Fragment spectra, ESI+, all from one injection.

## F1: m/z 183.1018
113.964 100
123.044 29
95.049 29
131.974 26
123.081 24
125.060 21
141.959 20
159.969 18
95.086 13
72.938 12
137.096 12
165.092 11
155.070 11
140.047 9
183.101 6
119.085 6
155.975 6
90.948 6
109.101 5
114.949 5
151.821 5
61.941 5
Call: C10H15O3+; most likely C10H14O3 as [M+H]+. No structure assigned. Some main peaks are unassigned, so the spectrum may be mixed. RT 0.3 min.

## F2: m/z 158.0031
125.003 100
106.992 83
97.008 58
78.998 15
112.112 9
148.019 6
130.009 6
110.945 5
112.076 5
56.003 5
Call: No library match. No formula scored well. RT 0.9 min.

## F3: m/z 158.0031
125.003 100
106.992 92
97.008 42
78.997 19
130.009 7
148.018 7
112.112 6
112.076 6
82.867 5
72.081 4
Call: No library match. No formula scored well. RT 1.2 min.

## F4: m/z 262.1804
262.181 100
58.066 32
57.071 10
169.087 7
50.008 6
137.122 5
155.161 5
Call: Composition C16H24NO2+; not identified further. RT 3.1 min.
Chance of each structure for C16H25NO3 [M+H-H2O]+: 0.29 Axomadol, COc1cccc(C2(O)CC(O)CCC2CN(C)C)c1; 0.71 other
Assigned peaks: 57.071 C4H9+; 58.066 C3H8N+; 262.181 precursor

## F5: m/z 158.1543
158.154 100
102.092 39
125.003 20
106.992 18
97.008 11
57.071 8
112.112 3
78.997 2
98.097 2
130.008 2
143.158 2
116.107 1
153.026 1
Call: C9H20NO+; most likely C9H19NO as [M+H]+. No structure assigned. RT 4.0 min.

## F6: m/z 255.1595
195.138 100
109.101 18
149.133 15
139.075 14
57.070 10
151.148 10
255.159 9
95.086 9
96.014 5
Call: C14H23O4+; most likely C14H22O4 as [M+H]+. No structure assigned. RT 4.1 min.
Assigned peaks: 57.070 C4H9+ (loss of C10H14O4); 95.086 C7H11+ (loss of C7H12O4); 109.101 C8H13+ (loss of C6H10O4); 139.075 C8H11O2+ (loss of C6H12O2); 149.133 C11H17+ (loss of C3H6O4); 151.148 C11H19+ (loss of C3H4O4); 195.138 C12H19O2+ (loss of C2H4O2); 255.159 precursor

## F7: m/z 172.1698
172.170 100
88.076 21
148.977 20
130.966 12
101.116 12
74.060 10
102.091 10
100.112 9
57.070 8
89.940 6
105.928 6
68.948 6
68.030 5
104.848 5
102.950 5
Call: C10H22NO+; most likely C10H21NO as [M+H]+. No structure assigned. RT 4.4 min.

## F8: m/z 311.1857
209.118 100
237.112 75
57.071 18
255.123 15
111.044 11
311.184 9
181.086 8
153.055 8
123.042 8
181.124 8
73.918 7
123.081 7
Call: C17H27O5+; most likely C17H26O5 as [M+H]+. No structure assigned. RT 4.5 min.
Assigned peaks: 57.071 C4H9+; 111.044 C6H7O2+; 123.081 C8H11O+ (loss of C9H16O4); 153.055 C8H9O3+ (loss of C9H18O2); 181.086 C10H13O3+ (loss of C7H14O2); 209.118 C12H17O3+ (loss of C5H10O2); 237.112 C13H17O4+ (loss of C4H10O); 255.123 C13H19O5+ (loss of C4H8); 311.184 precursor

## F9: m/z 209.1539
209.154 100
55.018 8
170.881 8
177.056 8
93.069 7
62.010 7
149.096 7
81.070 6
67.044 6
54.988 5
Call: Best ion formula, uncertain: C13H21O2+. RT 4.5 min.

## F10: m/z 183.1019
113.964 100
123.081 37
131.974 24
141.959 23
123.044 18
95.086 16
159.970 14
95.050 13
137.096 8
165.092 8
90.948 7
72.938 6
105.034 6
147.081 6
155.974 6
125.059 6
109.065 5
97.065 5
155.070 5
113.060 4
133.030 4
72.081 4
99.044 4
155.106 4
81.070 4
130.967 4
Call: C10H15O3+; most likely C10H14O3 as [M+H]+. No structure assigned. Some main peaks are unassigned, so the spectrum may be mixed. RT 4.7 min.

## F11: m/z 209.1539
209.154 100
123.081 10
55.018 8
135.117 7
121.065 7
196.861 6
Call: C13H21O2+; most likely C13H20O2 as [M+H]+. No structure assigned. RT 4.9 min.
Chance of each structure for C13H20O2 [M+H]+: 0.14 Carvyl propionate, C=C(C)C1CC=C(C)C(OC(=O)CC)C1; 0.06 CCOC(=O)C12C=CC(C)C(CCC1)C2; 0.80 other
Assigned peaks: 55.018 C3H3O+ (loss of C10H18O); 121.065 C8H9O+ (loss of C5H12O); 123.081 C8H11O+ (loss of C5H10O); 135.117 C10H15+ (loss of C3H6O2); 209.154 precursor

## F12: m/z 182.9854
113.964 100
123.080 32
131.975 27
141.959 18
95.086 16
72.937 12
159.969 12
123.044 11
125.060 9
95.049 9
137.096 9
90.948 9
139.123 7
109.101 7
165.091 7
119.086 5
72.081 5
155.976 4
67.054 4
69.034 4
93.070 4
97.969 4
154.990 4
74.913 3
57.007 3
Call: Reads as inorganic or metal-containing ion. This scan alone may not settle the call. RT 5.1 min.

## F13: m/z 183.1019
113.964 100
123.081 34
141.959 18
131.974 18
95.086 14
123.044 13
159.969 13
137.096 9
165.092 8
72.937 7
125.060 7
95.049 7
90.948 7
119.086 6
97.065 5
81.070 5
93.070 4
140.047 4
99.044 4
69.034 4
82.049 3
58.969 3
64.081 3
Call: C10H15O3+; most likely C10H14O3 as [M+H]+. No structure assigned. Some main peaks are unassigned, so the spectrum may be mixed. RT 5.2 min.

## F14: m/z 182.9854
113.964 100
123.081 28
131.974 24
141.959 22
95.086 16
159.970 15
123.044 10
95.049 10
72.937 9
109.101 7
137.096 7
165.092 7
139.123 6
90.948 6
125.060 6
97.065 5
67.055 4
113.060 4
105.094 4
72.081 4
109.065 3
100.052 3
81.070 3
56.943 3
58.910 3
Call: Reads as inorganic or metal-containing ion. This scan alone may not settle the call. RT 5.6 min.

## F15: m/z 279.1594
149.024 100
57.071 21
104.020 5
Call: [M+H]+ of C16H22O4; a weak lead is Dibutyl phthalate, CCCCOC(=O)c1ccccc1C(=O)OCCCC or something close to it. Likely class: Benzene and substituted derivatives. RT 5.6 min.
Chance of each structure for C16H22O4 [M+H]+: 0.41 Dibutyl phthalate, CCCCOC(=O)c1ccccc1C(=O)OCCCC; 0.10 Diisobutyl phthalate, CC(C)COC(=O)c1ccccc1C(=O)OCC(C)C; 0.07 MEHP, CCCCC(CC)COC(=O)c1ccccc1C(=O)O; 0.06 Octyl hydrogen phthalate, CCCCCCCCOC(=O)c1ccccc1C(=O)O; 0.36 other
Assigned peaks: 57.071 C4H9+; 149.024 C8H5O3+ (loss of C8H18O)

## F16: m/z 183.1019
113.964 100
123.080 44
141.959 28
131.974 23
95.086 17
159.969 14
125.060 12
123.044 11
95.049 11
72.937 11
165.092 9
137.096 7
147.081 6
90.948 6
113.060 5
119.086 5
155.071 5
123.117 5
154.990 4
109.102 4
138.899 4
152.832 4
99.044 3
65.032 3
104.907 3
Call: C10H15O3+; most likely C10H14O3 as [M+H]+. No structure assigned. Some main peaks are unassigned, so the spectrum may be mixed. RT 5.7 min.

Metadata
Acquired on: Q Exactive
This injection: run type: blank
Study: Pharm vs Control Skin study
